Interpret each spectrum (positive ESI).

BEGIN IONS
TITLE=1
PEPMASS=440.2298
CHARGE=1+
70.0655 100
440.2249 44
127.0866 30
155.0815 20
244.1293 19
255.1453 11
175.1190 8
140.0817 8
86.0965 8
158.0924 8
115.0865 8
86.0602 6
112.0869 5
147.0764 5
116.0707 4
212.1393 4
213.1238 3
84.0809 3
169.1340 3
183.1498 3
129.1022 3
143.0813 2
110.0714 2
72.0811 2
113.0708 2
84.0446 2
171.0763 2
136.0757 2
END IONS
Small ions: 158.0924 C6H12N3O2+, 155.0815 C7H11N2O2+, 147.0764 C5H11N2O3+, 140.0817 C6H10N3O+, 127.0866 C6H11N2O+, 115.0865 C5H11N2O+, 112.0869 C5H10N3+, 86.0965 C5H12N+, 86.0602 C4H8NO+, 70.0655 C4H8N+. Ranked ion formulas (unconfirmed): C23H30N5O4+ (100% of fragment height). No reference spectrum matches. Retention time: 0.7 min.

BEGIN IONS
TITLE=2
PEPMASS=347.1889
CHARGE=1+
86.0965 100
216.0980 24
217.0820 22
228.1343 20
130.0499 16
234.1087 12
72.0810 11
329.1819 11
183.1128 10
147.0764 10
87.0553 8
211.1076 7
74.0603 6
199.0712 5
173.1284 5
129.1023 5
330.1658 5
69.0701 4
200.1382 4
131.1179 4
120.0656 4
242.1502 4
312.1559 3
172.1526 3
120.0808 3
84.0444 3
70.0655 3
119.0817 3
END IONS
Small ions: 147.0764 C5H11N2O3+, 130.0499 C5H8NO3+, 87.0553 C3H7N2O+, 86.0965 C5H12N+, 74.0603 C3H8NO+, 72.0810 C4H10N+. No confident formula. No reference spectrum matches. Retention time: 0.9 min.

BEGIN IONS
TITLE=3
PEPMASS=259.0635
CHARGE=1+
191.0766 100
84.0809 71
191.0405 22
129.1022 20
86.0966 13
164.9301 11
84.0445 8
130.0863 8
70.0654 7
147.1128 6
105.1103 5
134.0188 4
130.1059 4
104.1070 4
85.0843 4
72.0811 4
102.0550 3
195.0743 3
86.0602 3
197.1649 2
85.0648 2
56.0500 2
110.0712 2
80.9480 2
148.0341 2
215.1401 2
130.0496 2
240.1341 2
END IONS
No confident formula. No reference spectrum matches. Retention time: 0.6 min.

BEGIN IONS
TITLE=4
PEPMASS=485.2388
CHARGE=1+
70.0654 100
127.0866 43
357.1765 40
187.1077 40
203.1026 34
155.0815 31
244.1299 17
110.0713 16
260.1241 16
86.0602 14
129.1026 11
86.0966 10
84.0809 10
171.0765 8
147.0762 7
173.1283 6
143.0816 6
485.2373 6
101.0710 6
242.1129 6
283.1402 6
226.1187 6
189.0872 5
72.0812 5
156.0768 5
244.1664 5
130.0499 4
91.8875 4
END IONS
Small ions: 171.0765 C7H11N2O3+, 155.0815 C7H11N2O2+, 147.0762 C5H11N2O3+, 143.0816 C6H11N2O2+, 129.1026 C6H13N2O+, 127.0866 C6H11N2O+, 110.0713 C5H8N3+, 101.0710 C4H9N2O+, 86.0966 C5H12N+, 86.0602 C4H8NO+, 84.0809 C5H10N+, 72.0812 C4H10N+, 70.0654 C4H8N+. Ranked ion formulas (unconfirmed): C25H33N4O6+ (100% of fragment height). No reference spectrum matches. Retention time: 0.9 min.

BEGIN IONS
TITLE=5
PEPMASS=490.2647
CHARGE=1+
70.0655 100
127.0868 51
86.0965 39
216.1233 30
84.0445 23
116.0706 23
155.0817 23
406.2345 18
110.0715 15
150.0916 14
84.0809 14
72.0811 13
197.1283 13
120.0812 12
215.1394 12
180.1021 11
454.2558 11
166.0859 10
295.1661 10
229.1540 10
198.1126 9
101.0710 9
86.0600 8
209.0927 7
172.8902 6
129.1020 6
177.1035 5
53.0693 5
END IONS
Small ions: 155.0817 C7H11N2O2+, 150.0916 C9H12NO+, 129.1020 C6H13N2O+, 127.0868 C6H11N2O+, 120.0812 C8H10N+, 116.0706 C5H10NO2+, 110.0715 C5H8N3+, 101.0710 C4H9N2O+, 86.0965 C5H12N+, 86.0600 C4H8NO+, 84.0809 C5H10N+, 84.0445 C4H6NO+, 72.0811 C4H10N+, 70.0655 C4H8N+. No confident formula. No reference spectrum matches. Retention time: 2.7 min.

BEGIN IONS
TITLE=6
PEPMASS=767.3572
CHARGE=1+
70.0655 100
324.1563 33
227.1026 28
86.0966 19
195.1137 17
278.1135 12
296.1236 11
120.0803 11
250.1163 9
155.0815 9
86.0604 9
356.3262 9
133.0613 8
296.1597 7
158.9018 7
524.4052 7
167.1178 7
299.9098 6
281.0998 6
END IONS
Tentative composition C33H51N8O13+. Retention time: 4.4 min.
Peak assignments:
- 356.3262: C20H42N3O2+
- 296.1597: C14H22N3O4+
- 296.1236: C13H18N3O5+
- 281.0998: C10H13N6O4+
- 278.1135: C13H16N3O4+
- 227.1026: C10H15N2O4+
- 195.1137: C10H15N2O2+
- 167.1178: C9H15N2O+
- 155.0815: C7H11N2O2+
- 133.0613: C4H9N2O3+
- 120.0803: C8H10N+
- 86.0966: C5H12N+
- 86.0604: C4H8NO+
- 70.0655: C4H8N+

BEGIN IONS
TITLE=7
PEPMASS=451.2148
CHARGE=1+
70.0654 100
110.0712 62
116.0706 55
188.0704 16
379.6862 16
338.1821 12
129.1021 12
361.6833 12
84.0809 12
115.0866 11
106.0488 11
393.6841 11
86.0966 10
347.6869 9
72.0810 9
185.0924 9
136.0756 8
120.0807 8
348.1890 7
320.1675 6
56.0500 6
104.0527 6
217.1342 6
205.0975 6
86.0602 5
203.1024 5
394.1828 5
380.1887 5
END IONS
Small ions: 136.0756 C8H10NO+, 129.1021 C6H13N2O+, 120.0807 C8H10N+, 116.0706 C5H10NO2+, 115.0866 C5H11N2O+, 110.0712 C5H8N3+, 86.0966 C5H12N+, 86.0602 C4H8NO+, 84.0809 C5H10N+, 72.0810 C4H10N+, 70.0654 C4H8N+, 56.0500 C3H6N+. No confident formula. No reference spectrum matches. Retention time: 1.5 min.

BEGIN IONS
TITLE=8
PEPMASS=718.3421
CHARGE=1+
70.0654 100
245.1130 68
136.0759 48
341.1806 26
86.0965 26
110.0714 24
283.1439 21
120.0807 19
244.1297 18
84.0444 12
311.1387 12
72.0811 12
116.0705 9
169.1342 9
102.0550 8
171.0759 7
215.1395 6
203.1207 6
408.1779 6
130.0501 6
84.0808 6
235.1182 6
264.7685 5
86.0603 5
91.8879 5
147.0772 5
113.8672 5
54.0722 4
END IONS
Small ions: 171.0759 C7H11N2O3+, 169.1342 C9H17N2O+, 136.0759 C8H10NO+, 130.0501 C5H8NO3+, 120.0807 C8H10N+, 116.0705 C5H10NO2+, 110.0714 C5H8N3+, 102.0550 C4H8NO2+, 86.0965 C5H12N+, 86.0603 C4H8NO+, 84.0808 C5H10N+, 84.0444 C4H6NO+, 72.0811 C4H10N+, 70.0654 C4H8N+. No confident formula. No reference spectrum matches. Retention time: 4.6 min.

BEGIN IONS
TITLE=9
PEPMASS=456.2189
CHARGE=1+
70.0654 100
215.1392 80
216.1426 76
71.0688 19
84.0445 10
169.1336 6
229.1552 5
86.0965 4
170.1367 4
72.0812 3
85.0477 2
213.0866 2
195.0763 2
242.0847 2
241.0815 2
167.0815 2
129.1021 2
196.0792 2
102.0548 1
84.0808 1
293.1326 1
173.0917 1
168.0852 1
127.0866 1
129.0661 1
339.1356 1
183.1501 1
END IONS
Small ions: 169.1336 C9H17N2O+, 84.0445 C4H6NO+, 70.0654 C4H8N+. No confident formula. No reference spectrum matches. Retention time: 3.3 min.

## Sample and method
Organism: Bacteroides thetaiotaomicron
Acquired on: Q Exactive
Preparation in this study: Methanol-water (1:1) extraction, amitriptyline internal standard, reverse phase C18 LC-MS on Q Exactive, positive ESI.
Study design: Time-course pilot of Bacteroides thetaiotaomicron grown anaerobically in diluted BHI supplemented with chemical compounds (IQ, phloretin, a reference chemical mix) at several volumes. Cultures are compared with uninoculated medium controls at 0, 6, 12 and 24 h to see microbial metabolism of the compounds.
Time: 12 h
Medium: diluted BHI
Treatment: none (BHI only)
Dose: 50 uL
Extract: methanol-water (1:1)
Setting: anaerobic
Material: culture supernatant
Strain: VPI-5482
Method: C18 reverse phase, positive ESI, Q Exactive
Data set: Bacteroides thetaiotaomicron
